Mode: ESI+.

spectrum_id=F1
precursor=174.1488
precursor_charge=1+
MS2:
#1 174.1492 [2] [C9H20NO2+ (precursor)]
#2 157.1420 [5]
#3 156.1382 [96] [C9H18NO+ loss of H2O]
#4 150.9758 [4]
#5 145.0886 [1]
#6 132.0808 [3]
#7 130.0323 [36]
#8 114.9525 [4]
#9 114.0915 [2]
#10 99.0808 [1]
#11 98.0969 [100] [C6H12N+ loss of C3H8O2]
#12 88.0221 [42]
#13 86.0066 [2]
#14 81.0705 [2]
#15 72.0451 [1]
#16 58.0659 [10] [C3H8N+ loss of C6H12O2]
Annotation: Composition C9H20NO2+; not identified further. Confidence 1.00. Retention 617 s.
Possible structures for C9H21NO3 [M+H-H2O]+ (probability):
  Triisopropanolamine, CC(O)CN(CC(C)O)CC(C)O, p=0.30
  none of these, p=0.70

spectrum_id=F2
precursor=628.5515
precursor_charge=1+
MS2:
#1 313.2733 [36]
#2 299.2581 [100]
#3 281.2475 [85]
#4 263.2370 [56] [C18H31O+]
#5 245.2262 [52]
#6 195.0364 [34]
#7 109.1015 [28] [C8H13+]
#8 97.1017 [54] [C7H13+]
#9 95.0860 [69] [C7H11+]
#10 93.0703 [29] [C7H9+]
#11 92.0207 [29]
#12 83.0862 [54] [C6H11+]
#13 81.0706 [60] [C6H9+]
#14 73.0291 [28] [C3H5O2+]
#15 71.0863 [32] [C5H11+]
#16 69.0706 [56] [C5H9+]
#17 67.0549 [27] [C5H7+]
#18 57.0706 [30] [C4H9+]
Annotation: Likely formula C37H70O6 ([M+NH4]+, ion C37H74NO6+). Confidence 0.85. Retention 634 s.

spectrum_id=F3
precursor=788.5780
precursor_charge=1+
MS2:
#1 788.5828 [3] [C43H83NO9P+ (precursor)]
#2 756.5508 [7]
#3 723.5320 [2]
#4 665.5623 [2]
#5 379.3210 [2]
#6 195.0364 [2]
#7 185.0768 [3]
#8 184.0734 [100] [C5H15NO4P+]
#9 125.0000 [10] [C2H6O4P+]
#10 92.0227 [3]
#11 86.0972 [20] [C5H12N+]
#12 73.0291 [1]
#13 72.0900 [1]
#14 60.0815 [3]
#15 55.9456 [1]
Annotation: Best ion formula, uncertain: C43H83NO9P+. Retention 660 s.

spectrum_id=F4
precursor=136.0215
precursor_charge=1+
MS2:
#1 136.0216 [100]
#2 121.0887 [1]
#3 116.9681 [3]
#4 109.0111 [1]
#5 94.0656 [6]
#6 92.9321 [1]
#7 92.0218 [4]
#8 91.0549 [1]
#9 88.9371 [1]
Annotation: Best ion formula, uncertain: C7H6NS+. The call may need more than this one scan. Retention 676 s.

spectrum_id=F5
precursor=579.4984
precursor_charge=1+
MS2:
#1 561.4880 [100]
#2 543.4789 [18] [C36H63O3+ loss of 2 H2O]
#3 419.3448 [9]
#4 279.2321 [12] [C18H31O2+]
#5 195.0362 [12]
#6 123.1174 [11] [C9H15+]
#7 119.0855 [11] [C9H11+]
#8 111.1170 [11] [C8H15+]
#9 109.1017 [14] [C8H13+]
#10 107.0861 [13] [C8H11+]
#11 97.1018 [13] [C7H13+]
#12 95.0861 [63] [C7H11+]
#13 93.0701 [10] [C7H9+]
#14 92.0203 [12]
#15 83.0861 [35] [C6H11+]
#16 81.0706 [55] [C6H9+]
#17 69.0706 [29] [C5H9+]
#18 67.0548 [38] [C5H7+]
Annotation: Composition C36H67O5+; not identified further. Confidence 0.96. Retention 693 s.

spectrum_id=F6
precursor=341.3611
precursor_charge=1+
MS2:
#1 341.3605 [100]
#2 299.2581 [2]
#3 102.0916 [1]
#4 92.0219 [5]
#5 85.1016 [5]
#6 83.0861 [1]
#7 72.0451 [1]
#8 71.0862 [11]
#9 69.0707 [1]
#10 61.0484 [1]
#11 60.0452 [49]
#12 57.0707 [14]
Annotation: Small ions: 85.1016 C6H13+, 71.0862 C5H11+. Retention 696 s.

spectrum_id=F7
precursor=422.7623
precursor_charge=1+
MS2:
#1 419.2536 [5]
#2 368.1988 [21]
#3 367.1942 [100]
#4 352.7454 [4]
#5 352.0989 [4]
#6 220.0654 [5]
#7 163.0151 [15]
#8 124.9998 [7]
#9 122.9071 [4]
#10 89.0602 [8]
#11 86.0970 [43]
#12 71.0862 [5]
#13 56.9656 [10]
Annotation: Small ions: 89.0602 C4H9O2+, 86.0970 C5H12N+. Possible markers: 86.0970 (leucine or isoleucine immonium). Retention 780 s.

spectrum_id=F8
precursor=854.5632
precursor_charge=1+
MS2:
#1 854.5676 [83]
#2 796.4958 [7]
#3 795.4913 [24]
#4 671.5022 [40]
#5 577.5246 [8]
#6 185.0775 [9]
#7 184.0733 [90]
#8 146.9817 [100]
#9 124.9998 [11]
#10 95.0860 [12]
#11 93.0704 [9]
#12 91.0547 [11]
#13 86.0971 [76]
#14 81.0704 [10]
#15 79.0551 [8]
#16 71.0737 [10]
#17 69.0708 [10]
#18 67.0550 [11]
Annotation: Losses from the precursor: C3H9N to 795.4913. Small ions: 95.0860 C7H11+, 93.0704 C7H9+, 91.0547 C7H7+, 86.0971 C5H12N+, 81.0704 C6H9+. Retention 784 s.

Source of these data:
Organism or sample type: Homo sapiens
Mass spectrometer: Q-Exactive MS
Study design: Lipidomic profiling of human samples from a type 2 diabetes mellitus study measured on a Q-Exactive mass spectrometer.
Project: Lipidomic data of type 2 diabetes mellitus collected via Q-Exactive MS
